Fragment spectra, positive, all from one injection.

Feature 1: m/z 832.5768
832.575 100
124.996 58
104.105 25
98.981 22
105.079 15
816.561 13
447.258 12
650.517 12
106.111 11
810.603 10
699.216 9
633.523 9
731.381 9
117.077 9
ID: Ion formula probably C48H83NO8P+. Eluted at 646 s.

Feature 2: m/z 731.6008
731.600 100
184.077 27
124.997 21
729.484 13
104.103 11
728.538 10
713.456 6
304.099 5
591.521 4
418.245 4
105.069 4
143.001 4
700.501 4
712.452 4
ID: Ion formula probably C41H84N2O6P+. Eluted at 665 s.

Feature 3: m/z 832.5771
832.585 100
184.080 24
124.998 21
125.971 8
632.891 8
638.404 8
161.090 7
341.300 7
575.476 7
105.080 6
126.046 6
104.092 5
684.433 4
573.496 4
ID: Ion formula probably C48H83NO8P+. This scan alone may not settle the call. Eluted at 657 s.

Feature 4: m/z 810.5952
810.599 100 precursor
124.998 17
184.074 16 C12H10NO+
104.107 5 C5H14NO+
98.977 2
185.076 1
86.088 1
125.998 1
524.365 1 C26H55NO7P+
807.241 1
806.928 1
780.260 1
806.487 1
105.105 1
ID: The ion is C46H85NO8P+. This scan alone may not settle the call. Confidence 0.97. Eluted at 688 s.

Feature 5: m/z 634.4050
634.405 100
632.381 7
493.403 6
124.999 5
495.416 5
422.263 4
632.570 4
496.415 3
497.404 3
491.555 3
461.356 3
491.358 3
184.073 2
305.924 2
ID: Ion formula probably C32H61NO9P+. This scan alone may not settle the call. Eluted at 650 s.

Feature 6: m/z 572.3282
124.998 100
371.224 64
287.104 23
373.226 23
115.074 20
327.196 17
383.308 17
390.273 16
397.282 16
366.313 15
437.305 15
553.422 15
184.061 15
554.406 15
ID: Ion formula probably C29H51NO8P+. This scan alone may not settle the call. Eluted at 687 s.

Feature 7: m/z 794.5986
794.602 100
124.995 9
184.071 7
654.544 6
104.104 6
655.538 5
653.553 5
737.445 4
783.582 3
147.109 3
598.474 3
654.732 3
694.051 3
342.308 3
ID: Ion formula probably C46H85NO7P+. Eluted at 639 s.

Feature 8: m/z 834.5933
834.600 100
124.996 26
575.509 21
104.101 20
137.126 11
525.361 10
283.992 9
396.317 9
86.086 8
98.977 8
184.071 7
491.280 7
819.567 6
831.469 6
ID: Ion formula probably C48H85NO8P+. Eluted at 636 s.

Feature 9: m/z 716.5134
575.500 100 C37H67O4+
714.469 65
577.517 51 C37H69O4+
576.500 37
578.520 18
124.995 7
184.074 6 C12H10NO+
713.455 4
337.284 4
306.277 3
109.103 3
105.068 3
574.486 3
93.058 3
ID: Ion formula probably C39H75NO8P+. Confidence 0.89. Eluted at 630 s.

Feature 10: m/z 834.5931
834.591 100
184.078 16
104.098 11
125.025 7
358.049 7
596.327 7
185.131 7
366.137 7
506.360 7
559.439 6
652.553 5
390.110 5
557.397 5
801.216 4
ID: Ion formula probably C48H85NO8P+. Eluted at 686 s.

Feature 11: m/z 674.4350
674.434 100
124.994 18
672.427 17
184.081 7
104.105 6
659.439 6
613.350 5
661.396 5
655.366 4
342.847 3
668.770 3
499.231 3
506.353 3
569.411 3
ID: Ion formula probably C35H65NO9P+. This scan alone may not settle the call. Eluted at 645 s.

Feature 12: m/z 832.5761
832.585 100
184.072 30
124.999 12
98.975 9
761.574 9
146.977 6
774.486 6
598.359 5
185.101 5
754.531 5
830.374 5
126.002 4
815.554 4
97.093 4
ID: C48H83NO8P+; most likely C48H82NO8P as [M+H]+. No structure assigned. Eluted at 653 s.

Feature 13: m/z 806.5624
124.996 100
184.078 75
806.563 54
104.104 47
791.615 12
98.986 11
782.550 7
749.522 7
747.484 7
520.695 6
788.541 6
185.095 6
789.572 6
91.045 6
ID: The ion is C46H81NO8P+. Eluted at 664 s.

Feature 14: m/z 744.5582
744.556 100 precursor
603.529 55 C39H71O4+
601.510 27
742.521 26
604.535 24
605.547 19 C39H73O4+
600.498 16 C38H66NO4+
124.999 11
184.074 9 C12H10NO+
602.520 8 C39H70O4+•
606.554 6
741.518 5
282.261 4
547.342 3 C28H51O10+
ID: Ion formula probably C41H78NO10+. This spectrum alone may not be enough to confirm it. Confidence 0.52. Eluted at 644 s.
Ranked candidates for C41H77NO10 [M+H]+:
  CCCCCCCCCCCCC(O)C(=O)NC(COC1OC(C(=O)O)C(O)C(O)C1O)C(O)CCCCCCCCCC1CC1CCCCCC, p=17%
  something else, p=83%

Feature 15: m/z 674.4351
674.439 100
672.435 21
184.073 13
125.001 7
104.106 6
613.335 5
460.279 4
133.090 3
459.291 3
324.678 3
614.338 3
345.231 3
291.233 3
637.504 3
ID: Ion formula probably C35H65NO9P+. Eluted at 651 s.

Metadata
Acquired on: micrOTOF-Q II
Run type: blank
Data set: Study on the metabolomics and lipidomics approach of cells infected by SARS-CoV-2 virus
